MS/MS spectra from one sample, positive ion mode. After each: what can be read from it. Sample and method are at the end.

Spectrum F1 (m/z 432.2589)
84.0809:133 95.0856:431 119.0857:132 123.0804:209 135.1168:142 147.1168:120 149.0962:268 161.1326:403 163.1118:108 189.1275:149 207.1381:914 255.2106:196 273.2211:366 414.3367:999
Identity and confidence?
C21H38NO8+; most likely C21H34O8 as [M+NH4]+. No structure assigned. (p = 0.85). It comes off at 493 s.
Assigned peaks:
95.0856 C7H11+
119.0857 C9H11+
123.0804 C8H11O+
135.1168 C10H15+
147.1168 C11H15+
149.0962 C10H13O+
161.1326 C12H17+
163.1118 C11H15O+
189.1275 C13H17O+
207.1381 C13H19O2+
255.2106 C19H27+
273.2211 C19H29O+

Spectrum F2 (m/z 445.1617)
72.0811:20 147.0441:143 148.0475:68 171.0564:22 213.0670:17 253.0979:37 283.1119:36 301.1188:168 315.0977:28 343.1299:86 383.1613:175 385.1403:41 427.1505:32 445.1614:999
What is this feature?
C17H30N2NaO8S+; most likely C17H30N2O8S as [M+Na]+. No structure assigned. (p = 0.80). It comes off at 494 s.
Ranked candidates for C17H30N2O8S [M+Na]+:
0.15 CC(O)(CC(=O)O)CC(=O)SCCNC(=O)CCNC(=O)C(O)C(C)(C)CO (in silico)
0.85 not listed
Assigned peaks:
72.0811 C4H10N+
147.0441 C9H7O2+
253.0979 C10H18N2NaO2S+
315.0977 C11H20N2NaO5S+
343.1299 C13H24N2NaO5S+
383.1613 C16H28N2NaO5S+ loss of CH2O3
385.1403 C15H26N2NaO6S+ loss of C2H4O2
427.1505 C17H28N2NaO7S+ loss of H2O
445.1614 precursor

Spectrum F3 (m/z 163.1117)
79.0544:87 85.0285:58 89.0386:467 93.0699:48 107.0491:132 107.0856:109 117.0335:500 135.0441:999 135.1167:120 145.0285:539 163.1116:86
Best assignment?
Composition C11H15O+; not identified further. Much of the strong signal is not assigned to this ion. It comes off at 494 s.

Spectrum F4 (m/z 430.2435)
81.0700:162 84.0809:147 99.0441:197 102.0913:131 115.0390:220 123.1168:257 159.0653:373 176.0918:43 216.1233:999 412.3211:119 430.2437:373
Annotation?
[M+H]+ of C21H35NO8, probably COC(=O)CCC(=O)OCCN1C(C)(C)CC(OC(=O)CCC(=O)OC)CC1(C)C. (p = 0.76). It comes off at 495 s.
Ranked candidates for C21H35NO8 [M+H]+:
0.76 COC(=O)CCC(=O)OCCN1C(C)(C)CC(OC(=O)CCC(=O)OC)CC1(C)C
0.24 not listed
Assigned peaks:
81.0700 C6H9+
84.0809 C5H10N+ tetrahydropyridinium (piperidine type)
99.0441 C5H7O2+
102.0913 C5H12NO+
115.0390 C5H7O3+
123.1168 C9H15+
159.0653 C7H11O4+
176.0918 C7H14NO4+
216.1233 C10H18NO4+
430.2437 precursor

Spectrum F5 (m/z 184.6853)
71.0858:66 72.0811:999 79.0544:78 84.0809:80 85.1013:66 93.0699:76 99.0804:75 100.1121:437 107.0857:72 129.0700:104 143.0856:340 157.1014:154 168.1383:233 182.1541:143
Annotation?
No annotation. It comes off at 497 s.

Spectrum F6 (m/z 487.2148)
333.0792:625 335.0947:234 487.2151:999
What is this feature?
Tentatively C=CC(C)(CCC=C(C)CO)OC1OC(COC2OCC(O)C(O)C2O)C(O)C(O)C1O or a related isomer (C21H36O11, [M+Na]+). (p = 0.52). It comes off at 497 s.
Ranked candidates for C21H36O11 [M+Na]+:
0.17 C=CC(C)(CCC=C(C)CO)OC1OC(COC2OCC(O)C(O)C2O)C(O)C(O)C1O
0.83 not listed
Assigned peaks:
333.0792 C11H18NaO10+
335.0947 C11H20NaO10+
487.2151 precursor

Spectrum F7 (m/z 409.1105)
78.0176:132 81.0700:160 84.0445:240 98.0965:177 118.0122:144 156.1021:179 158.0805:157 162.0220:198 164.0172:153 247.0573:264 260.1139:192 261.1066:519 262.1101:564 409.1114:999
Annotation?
Mass differences fit C6H10O5 to 247.0573. By mass alone: 156.1021 C8H14NO2+, 98.0965 C6H12N+, 84.0445 C4H6NO+, 81.0700 C6H9+. Often a marker: 84.0445 (glutamate or glutamine fragment); isomers are possible. It comes off at 498 s.

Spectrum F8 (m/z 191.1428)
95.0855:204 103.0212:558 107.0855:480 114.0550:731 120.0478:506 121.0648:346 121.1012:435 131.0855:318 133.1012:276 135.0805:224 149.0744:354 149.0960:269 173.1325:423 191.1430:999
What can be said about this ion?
Composition C13H19O+; not identified further. (p = 0.94). It comes off at 500 s.
Assigned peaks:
95.0855 C7H11+ loss of C6H8O
107.0855 C8H11+ loss of C5H8O
121.0648 C8H9O+ loss of C5H10
121.1012 C9H13+ loss of C4H6O
131.0855 C10H11+ loss of C3H8O
133.1012 C10H13+ loss of C3H6O
135.0805 C9H11O+ loss of C4H8
149.0960 C10H13O+ loss of C3H6
173.1325 C13H17+ loss of H2O
191.1430 precursor

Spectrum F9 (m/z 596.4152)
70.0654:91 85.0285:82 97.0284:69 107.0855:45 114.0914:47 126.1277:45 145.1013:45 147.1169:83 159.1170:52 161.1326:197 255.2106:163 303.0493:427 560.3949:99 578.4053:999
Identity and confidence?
C33H58NO8+; most likely C33H57NO8 as [M+H]+. No structure assigned. (p = 0.90). It comes off at 500 s.
Ranked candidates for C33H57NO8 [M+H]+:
0.14 Jurubin, CC(CCC1(O)OC2CC3C4CCC5CC(N)CCC5(C)C4CCC3(C)C2C1C)COC1OC(CO)C(O)C(O)C1O
0.09 CC1CCC2(NC1)OC1CC3C4CCC5CC(OC(O)C(O)C(O)C(O)C(O)CO)CCC5(C)C4CCC3(C)C1C2C (in silico)
0.77 not listed
Assigned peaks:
70.0654 C4H8N+
85.0285 C4H5O2+
97.0284 C5H5O2+
107.0855 C8H11+
114.0914 C6H12NO+
126.1277 C8H16N+
145.1013 C11H13+
147.1169 C11H15+
159.1170 C12H15+
161.1326 C12H17+
255.2106 C19H27+
560.3949 C33H54NO6+ loss of 2 H2O
578.4053 C33H56NO7+ loss of H2O

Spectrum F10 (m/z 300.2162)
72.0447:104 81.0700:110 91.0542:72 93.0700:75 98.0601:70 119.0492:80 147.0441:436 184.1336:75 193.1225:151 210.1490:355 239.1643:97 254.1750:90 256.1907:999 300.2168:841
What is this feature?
Tentative composition C16H30NO4+. The call may need more than this one scan. (p = 0.64). It comes off at 507 s.
Assigned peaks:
72.0447 C3H6NO+
81.0700 C6H9+
91.0542 C7H7+
93.0700 C7H9+
98.0601 C5H8NO+
119.0492 C8H7O+
147.0441 C9H7O2+
184.1336 C10H18NO2+
210.1490 C12H20NO2+ loss of C4H10O2
239.1643 C14H23O3+ loss of C2H7NO
254.1750 C14H24NO3+ loss of C2H6O
256.1907 C14H26NO3+ loss of C2H4O
300.2168 precursor

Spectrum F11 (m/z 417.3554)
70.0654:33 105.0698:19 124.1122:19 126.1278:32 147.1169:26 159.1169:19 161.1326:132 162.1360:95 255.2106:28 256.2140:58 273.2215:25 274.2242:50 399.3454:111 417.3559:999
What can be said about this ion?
Tentatively Tomatidine, CC1CCC2(NC1)OC1CC3C4CCC5CC(O)CCC5(C)C4CCC3(C)C1C2C (C27H45NO2, [M+H]+). What was isolated is the M+1 isotope of that ion. (p = 0.53). It comes off at 512 s.

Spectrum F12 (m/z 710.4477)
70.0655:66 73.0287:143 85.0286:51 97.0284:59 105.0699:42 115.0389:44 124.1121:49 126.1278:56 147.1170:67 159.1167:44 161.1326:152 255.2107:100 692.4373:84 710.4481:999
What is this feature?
Tentatively CC1CCC2(NC1)OC1CC3C4CCC5CC(OC6OC(CO)C(OC7OCC(O)C(O)C7O)C(O)C6O)CCC5(C)C4CCC3(C)C1C2C or a related isomer (C38H63NO11, [M+H]+). (p = 0.51). It comes off at 513 s.
Ranked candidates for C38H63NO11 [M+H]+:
0.33 CC1CCC2(NC1)OC1CC3C4CCC5CC(OC6OC(CO)C(OC7OCC(O)C(O)C7O)C(O)C6O)CCC5(C)C4CCC3(C)C1C2C
0.04 CC1CCC2(NC1)OC1CC3C4CCC5CC(OC6OC(CO)C(O)C(OC7OCC(O)C(O)C7O)C6O)CCC5(C)C4CCC3(C)C1C2C
0.03 CC1CCC2(NC1)OC1CC3C4CCC5CC(OC6OC(COC7OCC(O)C(O)C7O)C(O)C(O)C6O)CCC5(C)C4CCC3(C)C1C2C
0.60 not listed
Assigned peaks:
70.0655 C4H8N+
73.0287 C3H5O2+
85.0286 C4H5O2+
97.0284 C5H5O2+
105.0699 C8H9+
115.0389 C5H7O3+
124.1121 C8H14N+
126.1278 C8H16N+
147.1170 C11H15+
159.1167 C12H15+
161.1326 C12H17+
255.2107 C19H27+
692.4373 C38H62NO10+ loss of H2O
710.4481 precursor

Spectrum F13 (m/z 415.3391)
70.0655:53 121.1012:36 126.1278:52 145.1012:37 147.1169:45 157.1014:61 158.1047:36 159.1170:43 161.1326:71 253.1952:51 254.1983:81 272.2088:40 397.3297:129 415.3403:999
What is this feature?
Tentative composition C27H44NO2+. What was isolated is the M+1 isotope of that ion. (p = 0.86). It comes off at 514 s.

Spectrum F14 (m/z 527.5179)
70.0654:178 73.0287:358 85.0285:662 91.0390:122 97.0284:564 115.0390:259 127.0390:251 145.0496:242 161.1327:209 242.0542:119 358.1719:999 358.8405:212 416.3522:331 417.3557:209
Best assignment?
By mass alone: 161.1327 C12H17+, 145.0496 C6H9O4+, 127.0390 C6H7O3+, 115.0390 C5H7O3+, 97.0284 C5H5O2+, 91.0390 C3H7O3+, 85.0285 C4H5O2+, 73.0287 C3H5O2+, 70.0654 C4H8N+. Often a marker: 70.0654 (proline immonium); isomers are possible. It comes off at 515 s.

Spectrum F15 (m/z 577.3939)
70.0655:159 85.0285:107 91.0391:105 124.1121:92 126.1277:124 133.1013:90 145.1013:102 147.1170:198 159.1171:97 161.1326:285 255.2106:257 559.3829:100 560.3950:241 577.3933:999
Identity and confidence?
Tentatively 3beta-{O-glucopyranosyloxy}-22alphaN-spirosol-5-ene, CC1CCC2(NC1)OC1CC3C4CC=C5CC(OC6OC(CO)C(O)C(O)C6O)CCC5(C)C4CCC3(C)C1C2C or a related isomer (C33H53NO7, [M+H]+). What was isolated is the M+1 isotope of that ion. (p = 0.51). It comes off at 516 s.

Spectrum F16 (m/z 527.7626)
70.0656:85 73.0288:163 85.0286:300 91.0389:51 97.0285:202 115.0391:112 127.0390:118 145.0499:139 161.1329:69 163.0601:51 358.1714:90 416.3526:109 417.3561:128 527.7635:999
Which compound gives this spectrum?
By mass alone: 161.1329 C12H17+, 127.0390 C6H7O3+, 115.0391 C5H7O3+, 97.0285 C5H5O2+, 91.0389 C3H7O3+, 85.0286 C4H5O2+, 73.0288 C3H5O2+, 70.0656 C4H8N+. Often a marker: 70.0656 (proline immonium); isomers are possible. It comes off at 519 s.

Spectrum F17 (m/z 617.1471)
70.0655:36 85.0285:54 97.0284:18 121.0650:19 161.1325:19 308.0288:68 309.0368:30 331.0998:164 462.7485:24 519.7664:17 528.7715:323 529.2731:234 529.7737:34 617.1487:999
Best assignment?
By mass alone: 161.1325 C12H17+, 121.0650 C8H9O+, 97.0284 C5H5O2+, 85.0285 C4H5O2+, 70.0655 C4H8N+. It comes off at 521 s.

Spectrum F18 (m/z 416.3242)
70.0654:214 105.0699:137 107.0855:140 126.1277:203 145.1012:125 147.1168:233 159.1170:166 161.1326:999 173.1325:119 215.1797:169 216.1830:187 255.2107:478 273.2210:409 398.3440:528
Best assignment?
By mass alone: 173.1325 C13H17+, 161.1326 C12H17+, 159.1170 C12H15+, 147.1168 C11H15+, 145.1012 C11H13+, 126.1277 C8H16N+, 107.0855 C8H11+, 105.0699 C8H9+, 70.0654 C4H8N+. Often a marker: 70.0654 (proline immonium); isomers are possible. It comes off at 522 s.

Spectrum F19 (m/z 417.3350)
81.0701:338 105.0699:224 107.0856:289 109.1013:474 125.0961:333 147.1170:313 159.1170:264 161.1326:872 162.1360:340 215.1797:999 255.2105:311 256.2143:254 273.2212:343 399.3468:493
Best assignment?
By mass alone: 161.1326 C12H17+, 159.1170 C12H15+, 147.1170 C11H15+, 125.0961 C8H13O+, 109.1013 C8H13+, 107.0856 C8H11+, 105.0699 C8H9+, 81.0701 C6H9+. It comes off at 522 s.

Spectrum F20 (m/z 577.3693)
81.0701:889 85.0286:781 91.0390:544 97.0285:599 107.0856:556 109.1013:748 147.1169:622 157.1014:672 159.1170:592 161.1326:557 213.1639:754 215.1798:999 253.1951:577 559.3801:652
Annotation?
By mass alone: 161.1326 C12H17+, 159.1170 C12H15+, 157.1014 C12H13+, 147.1169 C11H15+, 109.1013 C8H13+, 107.0856 C8H11+, 97.0285 C5H5O2+, 91.0390 C3H7O3+, 85.0286 C4H5O2+, 81.0701 C6H9+. Candidate ion formulas, none certain: C28H53N2O10+ 0.42. It comes off at 523 s.

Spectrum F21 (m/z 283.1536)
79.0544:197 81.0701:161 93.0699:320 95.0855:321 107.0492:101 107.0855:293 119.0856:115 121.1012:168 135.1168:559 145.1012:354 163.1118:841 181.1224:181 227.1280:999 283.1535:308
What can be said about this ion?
C15H23O5+; most likely C15H22O5 as [M+H]+. No structure assigned. (p = 0.81). It comes off at 524 s.
Assigned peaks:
79.0544 C6H7+
81.0701 C6H9+
93.0699 C7H9+
95.0855 C7H11+
107.0492 C7H7O+
107.0855 C8H11+
119.0856 C9H11+
121.1012 C9H13+
135.1168 C10H15+
145.1012 C11H13+
163.1118 C11H15O+
181.1224 C11H17O2+
227.1280 C12H19O4+ loss of C3H4O
283.1535 precursor

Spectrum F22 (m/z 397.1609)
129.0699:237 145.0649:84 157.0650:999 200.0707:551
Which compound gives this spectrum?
Tentative composition C21H26NaO6+. This ion alone may not settle the call. (p = 0.59). It comes off at 533 s.
Assigned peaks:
129.0699 C10H9+
145.0649 C10H9O+
157.0650 C11H9O+

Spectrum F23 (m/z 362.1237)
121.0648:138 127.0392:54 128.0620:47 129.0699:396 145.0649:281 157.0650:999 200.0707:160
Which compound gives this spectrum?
Tentative composition C18H20NO7+. (p = 0.69). It comes off at 533 s.
Assigned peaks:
121.0648 C8H9O+
127.0392 C6H7O3+
129.0699 C10H9+
145.0649 C10H9O+
157.0650 C11H9O+
200.0707 C12H10NO2+

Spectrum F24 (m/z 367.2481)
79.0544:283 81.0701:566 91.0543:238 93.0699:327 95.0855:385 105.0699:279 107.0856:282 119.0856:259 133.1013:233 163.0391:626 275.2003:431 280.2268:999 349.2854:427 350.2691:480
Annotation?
By mass alone: 133.1013 C10H13+, 119.0856 C9H11+, 107.0856 C8H11+, 105.0699 C8H9+, 95.0855 C7H11+, 93.0699 C7H9+, 91.0543 C7H7+, 81.0701 C6H9+, 79.0544 C6H7+. Often a marker: 91.0543 (benzyl or tropylium); isomers are possible. It comes off at 536 s.

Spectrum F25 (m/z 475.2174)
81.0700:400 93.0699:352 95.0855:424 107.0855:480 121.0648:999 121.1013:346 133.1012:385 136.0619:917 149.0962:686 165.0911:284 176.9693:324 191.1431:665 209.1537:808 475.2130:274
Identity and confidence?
C22H35O11+; most likely C22H34O11 as [M+H]+. No structure assigned. A better scan would help confirm this. (p = 0.90). It comes off at 550 s.
Assigned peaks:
81.0700 C6H9+
93.0699 C7H9+
95.0855 C7H11+
107.0855 C8H11+
121.0648 C8H9O+
121.1013 C9H13+
133.1012 C10H13+
149.0962 C10H13O+
165.0911 C10H13O2+
191.1431 C13H19O+
209.1537 C13H21O2+
475.2130 precursor

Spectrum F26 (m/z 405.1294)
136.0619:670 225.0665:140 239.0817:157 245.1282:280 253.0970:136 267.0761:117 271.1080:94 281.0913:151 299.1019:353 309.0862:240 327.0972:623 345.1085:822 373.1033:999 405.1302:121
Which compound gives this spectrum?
C19H21N2O8+; most likely C19H20N2O8 as [M+H]+. No structure assigned. (p = 0.82). It comes off at 550 s.
Assigned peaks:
225.0665 C13H9N2O2+
239.0817 C14H11N2O2+
245.1282 C14H17N2O2+
253.0970 C15H13N2O2+
267.0761 C15H11N2O3+
271.1080 C15H15N2O3+
281.0913 C16H13N2O3+
299.1019 C16H15N2O4+
309.0862 C17H13N2O4+ loss of C2H8O4
327.0972 C17H15N2O5+ loss of C2H6O3
345.1085 C17H17N2O6+ loss of C2H4O2
373.1033 C18H17N2O7+ loss of CH4O
405.1302 precursor

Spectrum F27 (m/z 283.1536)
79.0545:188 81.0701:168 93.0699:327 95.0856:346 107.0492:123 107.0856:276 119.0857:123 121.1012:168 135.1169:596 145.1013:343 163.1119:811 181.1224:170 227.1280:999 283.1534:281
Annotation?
C15H23O5+; most likely C15H22O5 as [M+H]+. No structure assigned. (p = 0.81). It comes off at 553 s.
Assigned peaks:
79.0545 C6H7+
81.0701 C6H9+
93.0699 C7H9+
95.0856 C7H11+
107.0492 C7H7O+
107.0856 C8H11+
119.0857 C9H11+
121.1012 C9H13+
135.1169 C10H15+
145.1013 C11H13+
163.1119 C11H15O+
181.1224 C11H17O2+
227.1280 C12H19O4+ loss of C3H4O
283.1534 precursor

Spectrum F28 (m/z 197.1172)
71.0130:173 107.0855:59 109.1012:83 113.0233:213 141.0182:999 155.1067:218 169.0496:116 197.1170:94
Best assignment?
Composition C11H17O3+; not identified further. Much of the strong signal is not assigned to this ion. It comes off at 556 s.

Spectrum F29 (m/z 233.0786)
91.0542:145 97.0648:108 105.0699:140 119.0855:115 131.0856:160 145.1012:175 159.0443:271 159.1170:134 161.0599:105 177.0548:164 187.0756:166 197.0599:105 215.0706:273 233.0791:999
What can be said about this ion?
C11H14NaO4+; most likely C11H14O4 as [M+Na]+. No structure assigned. (p = 0.83). It comes off at 562 s.
Assigned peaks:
91.0542 C7H7+
97.0648 C6H9O+
105.0699 C8H9+
119.0855 C9H11+
131.0856 C10H11+
159.0443 C10H7O2+ loss of CH7NaO2
161.0599 C10H9O2+ loss of CH5NaO2
177.0548 C10H9O3+ loss of CH5NaO
233.0791 precursor

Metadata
Sample origin: Solanum lycopersicum
MS platform: Q Exactive
Material: Leaves
Method: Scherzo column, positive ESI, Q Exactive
Extract: methanol-water (1:1)
Data set: Tomato Endophyte Positive Mode
Tags: Tomato, Endophyte
Repository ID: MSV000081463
